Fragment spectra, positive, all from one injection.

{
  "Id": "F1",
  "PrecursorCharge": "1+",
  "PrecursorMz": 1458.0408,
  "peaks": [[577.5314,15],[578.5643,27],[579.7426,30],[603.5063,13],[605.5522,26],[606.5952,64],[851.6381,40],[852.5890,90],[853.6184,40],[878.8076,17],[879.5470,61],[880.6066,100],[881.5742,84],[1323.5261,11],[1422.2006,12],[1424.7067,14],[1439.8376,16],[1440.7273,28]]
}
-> Best ion formula, uncertain: C81H151O17P2+. This ion alone may not settle the call. Some main peaks are unassigned, so the spectrum may be mixed. Eluted at 4070 s.

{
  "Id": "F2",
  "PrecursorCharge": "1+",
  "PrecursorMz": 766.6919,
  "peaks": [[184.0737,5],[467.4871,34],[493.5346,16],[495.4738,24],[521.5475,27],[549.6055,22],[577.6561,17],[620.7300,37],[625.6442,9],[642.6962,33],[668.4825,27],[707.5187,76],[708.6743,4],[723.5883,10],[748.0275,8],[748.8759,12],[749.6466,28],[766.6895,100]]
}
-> Composition C47H92NO6+; not identified further. A better scan would help confirm this. Eluted at 4072 s.

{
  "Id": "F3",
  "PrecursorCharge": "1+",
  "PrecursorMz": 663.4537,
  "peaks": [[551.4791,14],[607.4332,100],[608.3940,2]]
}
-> Composition C42H64O4P+; not identified further. A better scan would help confirm this. Eluted at 4075 s.

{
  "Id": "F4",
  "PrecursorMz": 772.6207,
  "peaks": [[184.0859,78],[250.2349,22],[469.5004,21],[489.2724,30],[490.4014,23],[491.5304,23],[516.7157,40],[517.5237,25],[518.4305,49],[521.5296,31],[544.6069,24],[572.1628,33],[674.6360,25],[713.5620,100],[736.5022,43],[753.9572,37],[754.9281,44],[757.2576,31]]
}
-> Best ion formula, uncertain: C44H87NO7P+. A better scan would help confirm this. Eluted at 4076 s.

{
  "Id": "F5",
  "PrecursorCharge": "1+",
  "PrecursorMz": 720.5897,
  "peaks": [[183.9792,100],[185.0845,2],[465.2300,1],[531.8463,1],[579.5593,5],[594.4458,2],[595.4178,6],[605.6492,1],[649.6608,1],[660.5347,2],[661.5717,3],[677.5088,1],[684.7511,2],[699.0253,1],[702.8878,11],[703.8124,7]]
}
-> Best ion formula, uncertain: C40H83NO7P+. Eluted at 4080 s.

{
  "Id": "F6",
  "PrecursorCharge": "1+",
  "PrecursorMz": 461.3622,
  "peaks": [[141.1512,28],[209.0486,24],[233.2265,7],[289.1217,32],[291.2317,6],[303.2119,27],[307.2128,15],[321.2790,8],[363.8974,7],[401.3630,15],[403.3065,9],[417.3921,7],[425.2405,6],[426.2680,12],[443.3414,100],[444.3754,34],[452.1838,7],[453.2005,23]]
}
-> Best ion formula, uncertain: C29H49O4+. A better scan would help confirm this. Eluted at 4082 s.

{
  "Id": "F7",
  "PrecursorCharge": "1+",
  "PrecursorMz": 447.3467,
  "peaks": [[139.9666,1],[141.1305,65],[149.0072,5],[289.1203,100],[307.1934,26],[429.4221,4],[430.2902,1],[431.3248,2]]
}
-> Best ion formula, uncertain: C28H47O4+. This ion alone may not settle the call. Some main peaks are unassigned, so the spectrum may be mixed. Eluted at 4086 s.

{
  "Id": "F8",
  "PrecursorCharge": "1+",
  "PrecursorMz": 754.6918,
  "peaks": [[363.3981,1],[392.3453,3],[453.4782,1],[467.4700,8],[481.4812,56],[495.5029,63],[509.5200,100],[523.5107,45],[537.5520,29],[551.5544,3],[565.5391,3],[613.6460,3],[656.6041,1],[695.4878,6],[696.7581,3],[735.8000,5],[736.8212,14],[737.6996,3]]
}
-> Best ion formula, uncertain: C46H92NO6+. Eluted at 4092 s.

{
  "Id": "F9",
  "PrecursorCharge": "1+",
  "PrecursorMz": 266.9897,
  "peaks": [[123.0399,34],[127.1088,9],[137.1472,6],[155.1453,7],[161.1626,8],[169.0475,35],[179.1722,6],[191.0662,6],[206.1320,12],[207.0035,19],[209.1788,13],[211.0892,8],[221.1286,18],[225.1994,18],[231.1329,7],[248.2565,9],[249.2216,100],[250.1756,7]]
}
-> Reads as inorganic or metal-containing ion. A better scan would help confirm this. Eluted at 4099 s.

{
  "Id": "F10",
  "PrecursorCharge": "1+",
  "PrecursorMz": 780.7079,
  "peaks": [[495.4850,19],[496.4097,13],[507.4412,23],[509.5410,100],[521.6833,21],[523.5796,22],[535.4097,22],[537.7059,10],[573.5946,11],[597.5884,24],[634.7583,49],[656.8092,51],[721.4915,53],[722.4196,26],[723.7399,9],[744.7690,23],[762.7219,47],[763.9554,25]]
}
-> Best ion formula, uncertain: C48H94NO6+. Eluted at 4103 s.

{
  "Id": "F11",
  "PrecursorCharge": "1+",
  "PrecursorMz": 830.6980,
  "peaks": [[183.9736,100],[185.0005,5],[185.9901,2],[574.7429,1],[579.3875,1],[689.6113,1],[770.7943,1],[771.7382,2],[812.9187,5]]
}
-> Best ion formula, uncertain: C48H97NO7P+. A better scan would help confirm this. Some main peaks are unassigned, so the spectrum may be mixed. Eluted at 4116 s.

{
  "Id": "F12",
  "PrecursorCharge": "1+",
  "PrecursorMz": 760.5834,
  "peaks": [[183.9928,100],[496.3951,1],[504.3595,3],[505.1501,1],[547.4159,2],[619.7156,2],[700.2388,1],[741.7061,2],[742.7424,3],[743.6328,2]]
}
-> Best ion formula, uncertain: C42H83NO8P+. A better scan would help confirm this. Eluted at 4117 s.
Peak formulas, by exact mass: 183.9928 C7H5O4P+•

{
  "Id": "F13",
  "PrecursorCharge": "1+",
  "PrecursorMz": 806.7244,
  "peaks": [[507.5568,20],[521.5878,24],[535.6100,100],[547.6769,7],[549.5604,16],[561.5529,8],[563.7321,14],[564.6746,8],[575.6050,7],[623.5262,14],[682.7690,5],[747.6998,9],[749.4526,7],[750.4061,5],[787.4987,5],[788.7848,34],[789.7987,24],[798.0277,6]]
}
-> Best ion formula, uncertain: C50H96NO6+. Eluted at 4120 s.

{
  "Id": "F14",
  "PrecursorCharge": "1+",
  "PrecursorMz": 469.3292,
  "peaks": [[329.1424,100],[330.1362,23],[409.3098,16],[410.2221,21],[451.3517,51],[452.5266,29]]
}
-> Best ion formula, uncertain: C28H46NaO4+. This ion alone may not settle the call. Eluted at 4130 s.

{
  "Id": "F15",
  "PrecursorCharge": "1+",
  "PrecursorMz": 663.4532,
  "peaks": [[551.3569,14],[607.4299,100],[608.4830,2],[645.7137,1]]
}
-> Composition C42H64O4P+; not identified further. A better scan would help confirm this. Eluted at 4138 s.

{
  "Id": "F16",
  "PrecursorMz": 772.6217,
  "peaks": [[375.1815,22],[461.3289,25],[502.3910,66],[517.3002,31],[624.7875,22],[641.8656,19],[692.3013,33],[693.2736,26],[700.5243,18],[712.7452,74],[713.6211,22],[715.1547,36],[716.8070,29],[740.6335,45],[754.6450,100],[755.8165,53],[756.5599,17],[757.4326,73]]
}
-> Best ion formula, uncertain: C44H87NO7P+. Eluted at 4139 s.

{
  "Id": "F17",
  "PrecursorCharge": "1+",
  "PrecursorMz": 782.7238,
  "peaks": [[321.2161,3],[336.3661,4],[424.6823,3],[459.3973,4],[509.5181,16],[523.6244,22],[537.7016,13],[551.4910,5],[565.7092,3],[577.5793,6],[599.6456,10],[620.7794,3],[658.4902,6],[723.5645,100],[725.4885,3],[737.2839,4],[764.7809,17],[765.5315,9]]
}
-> Best ion formula, uncertain: C48H96NO6+. Eluted at 4148 s.

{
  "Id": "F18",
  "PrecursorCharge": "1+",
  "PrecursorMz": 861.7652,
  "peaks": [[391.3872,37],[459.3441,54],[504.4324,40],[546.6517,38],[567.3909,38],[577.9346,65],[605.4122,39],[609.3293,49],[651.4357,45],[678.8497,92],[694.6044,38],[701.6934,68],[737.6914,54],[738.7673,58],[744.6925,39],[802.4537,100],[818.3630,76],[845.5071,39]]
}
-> Best ion formula, uncertain: C53H101N2O6+. This ion alone may not settle the call. Eluted at 4150 s.

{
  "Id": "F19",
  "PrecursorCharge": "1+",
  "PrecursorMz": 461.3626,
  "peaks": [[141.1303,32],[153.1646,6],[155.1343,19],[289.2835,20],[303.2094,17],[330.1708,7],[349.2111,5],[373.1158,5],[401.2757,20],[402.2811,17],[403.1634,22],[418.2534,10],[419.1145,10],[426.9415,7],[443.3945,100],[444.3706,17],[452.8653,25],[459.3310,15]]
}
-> Best ion formula, uncertain: C29H49O4+. Eluted at 4155 s.

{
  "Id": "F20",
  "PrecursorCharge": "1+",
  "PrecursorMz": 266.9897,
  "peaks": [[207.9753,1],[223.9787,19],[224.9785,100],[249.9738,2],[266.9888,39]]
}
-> Reads as inorganic or metal-containing ion. Eluted at 4160 s.

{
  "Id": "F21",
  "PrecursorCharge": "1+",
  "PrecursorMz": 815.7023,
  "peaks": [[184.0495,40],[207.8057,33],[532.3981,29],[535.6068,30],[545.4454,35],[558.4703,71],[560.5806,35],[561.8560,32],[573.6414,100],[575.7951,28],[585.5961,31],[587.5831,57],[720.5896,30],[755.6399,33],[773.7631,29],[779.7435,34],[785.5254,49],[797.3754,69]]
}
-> Best ion formula, uncertain: C47H96N2O6P+. A better scan would help confirm this. Eluted at 4173 s.

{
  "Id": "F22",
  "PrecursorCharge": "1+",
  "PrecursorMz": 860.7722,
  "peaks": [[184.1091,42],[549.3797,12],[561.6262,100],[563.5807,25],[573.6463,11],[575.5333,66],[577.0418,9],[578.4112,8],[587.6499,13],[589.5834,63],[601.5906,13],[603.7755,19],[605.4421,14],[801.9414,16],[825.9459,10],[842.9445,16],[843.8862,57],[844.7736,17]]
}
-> Composition C54H102NO6+; not identified further. A better scan would help confirm this. Eluted at 4175 s.

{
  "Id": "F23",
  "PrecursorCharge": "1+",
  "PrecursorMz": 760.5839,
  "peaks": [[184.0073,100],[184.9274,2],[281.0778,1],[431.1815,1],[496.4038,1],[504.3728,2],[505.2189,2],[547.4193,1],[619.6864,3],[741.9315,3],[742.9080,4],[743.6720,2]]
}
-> Best ion formula, uncertain: C42H83NO8P+. A better scan would help confirm this. Eluted at 4184 s.

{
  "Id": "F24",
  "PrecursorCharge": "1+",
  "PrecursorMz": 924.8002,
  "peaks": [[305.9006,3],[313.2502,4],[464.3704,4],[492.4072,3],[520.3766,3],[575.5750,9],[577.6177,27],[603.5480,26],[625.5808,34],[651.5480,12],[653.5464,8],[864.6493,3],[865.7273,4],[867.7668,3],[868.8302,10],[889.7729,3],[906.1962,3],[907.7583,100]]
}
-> Best ion formula, uncertain: C59H106NO6+. Eluted at 4189 s.

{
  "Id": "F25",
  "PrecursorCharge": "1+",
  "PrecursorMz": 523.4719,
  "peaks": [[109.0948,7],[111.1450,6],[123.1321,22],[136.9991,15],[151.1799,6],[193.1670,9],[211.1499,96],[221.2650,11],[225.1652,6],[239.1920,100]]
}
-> Composition C33H63O4+; not identified further. A better scan would help confirm this. Eluted at 4194 s.

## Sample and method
Species: Homo sapiens
Mass spectrometer: LTQ Orbitrap Velos
Preparation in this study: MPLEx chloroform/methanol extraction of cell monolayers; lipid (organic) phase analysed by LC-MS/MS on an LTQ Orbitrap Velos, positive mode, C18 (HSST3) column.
Time: 0 h
Material: cultured lung cells, lipid extract
Extract: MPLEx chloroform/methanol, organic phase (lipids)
Treatment: mock infection
Strain: Calu-3
Method: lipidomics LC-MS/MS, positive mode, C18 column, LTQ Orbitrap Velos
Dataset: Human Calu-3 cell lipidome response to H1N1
